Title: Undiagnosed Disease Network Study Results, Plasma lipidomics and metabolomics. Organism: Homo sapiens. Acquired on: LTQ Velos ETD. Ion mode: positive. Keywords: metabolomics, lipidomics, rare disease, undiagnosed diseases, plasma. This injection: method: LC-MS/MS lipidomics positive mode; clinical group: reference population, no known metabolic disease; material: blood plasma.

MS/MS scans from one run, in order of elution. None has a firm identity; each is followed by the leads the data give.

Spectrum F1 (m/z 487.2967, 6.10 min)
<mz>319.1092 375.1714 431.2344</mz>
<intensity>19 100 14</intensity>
<ion>"C17H20O4P+" "C21H28O4P+" "C25H36O4P+ (loss of C4H8)"</ion>
Best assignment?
[M+H]+ of C29H43O4P; best candidate, uncertain: CC(C)(C)c1cc2c(c(C(C)(C)C)c1)OP(=O)(O)Oc1c(cc(C(C)(C)C)cc1C(C)(C)C)C2. Class: Organic phosphoric acids and derivatives. Confidence 0.54.
Chance of each structure for C29H43O4P [M+H]+: CC(C)(C)c1cc2c(c(C(C)(C)C)c1)OP(=O)(O)Oc1c(cc(C(C)(C)C)cc1C(C)(C)C)C2, p=0.54; CC(C)(C)c1ccc2c(C(C)(C)C)c1Cc1c(C(C)(C)C)ccc(c1C(C)(C)C)OP(=O)(O)O2, p=0.04; COP1(=O)Oc2c(cc(C(C)(C)C)cc2C(C)(C)C)-c2cc(C(C)(C)C)cc(C(C)(C)C)c2O1, p=0.04; CC(C)(C)c1cc2c(c(C(C)(C)C)c1)Cc1c(cc(C(C)(C)C)cc1C(C)(C)C)OP(=O)(O)O2, p=0.04; something else, p=0.34

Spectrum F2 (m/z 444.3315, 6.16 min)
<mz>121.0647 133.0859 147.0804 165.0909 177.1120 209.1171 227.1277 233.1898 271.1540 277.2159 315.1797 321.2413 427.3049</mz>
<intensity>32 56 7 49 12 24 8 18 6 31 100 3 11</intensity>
<ion>"C8H9O+" "" "C10H11O+" "C10H13O2+" "" "C12H17O3+" "C12H19O4+" "C16H25O+ from *CCOc1ccc(C(C)(C)CC(C)(C)C)cc1" "C14H23O5+" "" "C16H27O6+ from *c1ccc(OCCOCCOCCOCCOCCO)cc1" "" "C24H43O6+ (loss of NH3)"</ion>
Annotation?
Likely CC(C)(C)CC(C)(C)c1ccc(OCCOCCOCCOCCOCCO)cc1 (C24H42O6, [M+NH4]+). Class: Benzene and substituted derivatives. Confidence 0.71.
Chance of each structure for C24H42O6 [M+NH4]+: CC(C)(C)CC(C)(C)c1ccc(OCCOCCOCCOCCOCCO)cc1, p=0.71; CCCCCC(C)(C)c1ccc(OCCOCCOCCOCCOCCO)cc1, p=0.04; something else, p=0.25

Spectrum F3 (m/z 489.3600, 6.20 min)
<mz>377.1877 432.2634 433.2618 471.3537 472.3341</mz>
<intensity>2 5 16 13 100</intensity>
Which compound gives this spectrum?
Ion formula probably C26H50NO7+. What was isolated is the M+1 isotope of that ion.

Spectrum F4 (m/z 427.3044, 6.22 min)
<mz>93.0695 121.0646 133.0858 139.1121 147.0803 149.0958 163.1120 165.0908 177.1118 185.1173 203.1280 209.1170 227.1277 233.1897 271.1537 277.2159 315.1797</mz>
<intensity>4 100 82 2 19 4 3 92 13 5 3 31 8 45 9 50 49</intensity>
<ion>"" "C8H9O+" "" "" "C10H11O+" "" "" "C10H13O2+" "" "C10H17O3+" "" "C12H17O3+" "C12H19O4+" "C16H25O+" "C14H23O5+" "C18H29O2+" "C16H27O6+"</ion>
Identity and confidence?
[M+H]+ of C24H42O6; best candidate, uncertain: CC(C)(C)CC(C)(C)c1ccc(OCCOCCOCCOCCOCCO)cc1. Class: Benzene and substituted derivatives. Confidence 0.69.
Chance of each structure for C24H42O6 [M+H]+: CC(C)(C)CC(C)(C)c1ccc(OCCOCCOCCOCCOCCO)cc1, p=0.69; CCCCCC(C)(C)c1ccc(OCCOCCOCCOCCOCCO)cc1, p=0.04; something else, p=0.27

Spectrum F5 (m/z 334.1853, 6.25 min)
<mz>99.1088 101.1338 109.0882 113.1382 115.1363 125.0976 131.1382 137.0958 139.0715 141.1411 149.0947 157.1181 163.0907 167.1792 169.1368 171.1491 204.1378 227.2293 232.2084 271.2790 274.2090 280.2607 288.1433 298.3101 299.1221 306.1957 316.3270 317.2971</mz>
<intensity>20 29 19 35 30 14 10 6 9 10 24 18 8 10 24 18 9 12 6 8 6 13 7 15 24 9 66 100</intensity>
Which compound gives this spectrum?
Composition C15H28NO7+; not identified further. This scan alone may not settle the call. Much of the strong signal is not assigned to this ion.

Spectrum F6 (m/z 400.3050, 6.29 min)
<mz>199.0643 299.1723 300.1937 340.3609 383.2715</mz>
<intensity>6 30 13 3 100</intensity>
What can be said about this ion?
Ion formula probably C22H42NO5+. Much of the strong signal is not assigned to this ion.

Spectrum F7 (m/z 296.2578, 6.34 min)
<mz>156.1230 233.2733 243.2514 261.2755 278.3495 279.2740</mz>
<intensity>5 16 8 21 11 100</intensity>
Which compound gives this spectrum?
Composition C18H34NO2+; not identified further. This scan alone may not settle the call. Much of the strong signal is not assigned to this ion.

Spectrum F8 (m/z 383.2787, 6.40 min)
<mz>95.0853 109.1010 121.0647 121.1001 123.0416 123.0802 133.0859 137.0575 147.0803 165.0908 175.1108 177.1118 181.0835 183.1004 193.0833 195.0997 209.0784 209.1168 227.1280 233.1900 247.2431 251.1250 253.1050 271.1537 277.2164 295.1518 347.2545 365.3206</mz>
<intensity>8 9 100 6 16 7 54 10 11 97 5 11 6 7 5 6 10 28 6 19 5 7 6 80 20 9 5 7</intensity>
<ion>"C7H11+" "C8H13+" "C8H9O+" "C9H13+" "" "C8H11O+" "" "" "C10H11O+" "C10H13O2+" "C12H15O+" "" "" "C10H15O3+" "" "" "" "C12H17O3+" "C12H19O4+" "C16H25O+ from *CCOc1ccc(C(C)(C)CC(C)(C)C)cc1" "" "" "" "C14H23O5+ from *c1ccc(OCCOCCOCCOCCO)cc1" "C18H29O2+ from *CCOCCOc1ccc(C(C)(C)CC(C)(C)C)cc1" "" "" ""</ion>
Annotation?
Likely Triton X-45(n=4), CC(C)(C)CC(C)(C)c1ccc(OCCOCCOCCOCCO)cc1 (C22H38O5, [M+H]+). Class: Benzene and substituted derivatives. Confidence 0.72.
Chance of each structure for C22H38O5 [M+H]+: Triton X-45(n=4), CC(C)(C)CC(C)(C)c1ccc(OCCOCCOCCOCCO)cc1, p=0.72; something else, p=0.28
